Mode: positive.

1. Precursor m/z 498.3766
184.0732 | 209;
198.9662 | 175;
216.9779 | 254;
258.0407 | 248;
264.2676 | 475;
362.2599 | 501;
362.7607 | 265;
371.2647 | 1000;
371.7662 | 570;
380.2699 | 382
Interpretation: No formula scored well. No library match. Eluted at 7.8 min.

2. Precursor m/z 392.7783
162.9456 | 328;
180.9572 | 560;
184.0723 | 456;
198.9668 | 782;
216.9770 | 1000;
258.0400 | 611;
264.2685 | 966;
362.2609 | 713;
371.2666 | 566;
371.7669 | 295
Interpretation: No formula scored well. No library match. Eluted at 7.3 min.

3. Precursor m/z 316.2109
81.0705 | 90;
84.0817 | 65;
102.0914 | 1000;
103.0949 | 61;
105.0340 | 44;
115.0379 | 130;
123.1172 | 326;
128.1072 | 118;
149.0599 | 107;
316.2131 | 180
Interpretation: Ion C16H30NO5+, likely [M+H]+ of C16H29NO5; structure open. Likely class: Fatty Acyls. Eluted at 2.3 min.
Fragment ions: 316.2131 = C16H30NO5+ (precursor) | 149.0599 = C9H9O2+ | 128.1072 = C7H14NO+ | 123.1172 = C9H15+ | 115.0379 = C5H7O3+ | 105.0340 = C7H5O+ | 102.0914 = C5H12NO+ | 84.0817 = C5H10N+ | 81.0705 = C6H9+
Candidates for C16H29NO5 [M+H]+, with the chance of each: COC(=O)CCC(=O)OCCN1C(C)(C)CC(O)CC1(C)C (0.11) | CC1(C)CC(OC(=O)CCCC(=O)O)CC(C)(C)N1CCO (in silico) (0.03) | COC(=O)CCC(=O)OC1CC(C)(C)N(CCO)C(C)(C)C1 (in silico) (0.03) | not listed (0.83)

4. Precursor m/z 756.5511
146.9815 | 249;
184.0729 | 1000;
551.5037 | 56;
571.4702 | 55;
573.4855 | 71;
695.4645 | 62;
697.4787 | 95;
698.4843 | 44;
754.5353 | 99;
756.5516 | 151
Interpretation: Ion C42H79NO8P+, likely [M+H]+ of C42H78NO8P; structure open. Likely class: Glycerophospholipids. Eluted at 9.0 min.
Fragment ions: 756.5516 = C42H79NO8P+ (precursor) | 697.4787 = C39H70O8P+ | 573.4855 = C37H65O4+ | 571.4702 = C37H63O4+ | 551.5037 = C35H67O4+ | 184.0729 = C5H15NO4P+

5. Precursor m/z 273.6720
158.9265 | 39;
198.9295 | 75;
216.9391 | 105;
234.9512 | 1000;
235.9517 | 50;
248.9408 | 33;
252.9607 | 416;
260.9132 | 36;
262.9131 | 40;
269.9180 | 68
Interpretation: Reads as inorganic or metal-containing ion. Eluted at 5.1 min.

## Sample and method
Sample origin: Mus musculus
Mass spectrometer: impact
Preparation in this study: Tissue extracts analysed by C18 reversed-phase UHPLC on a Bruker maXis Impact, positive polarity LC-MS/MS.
Material: cervix
Method: C18 RP-UHPLC positive maXis Impact
Treatment: GBS colonization
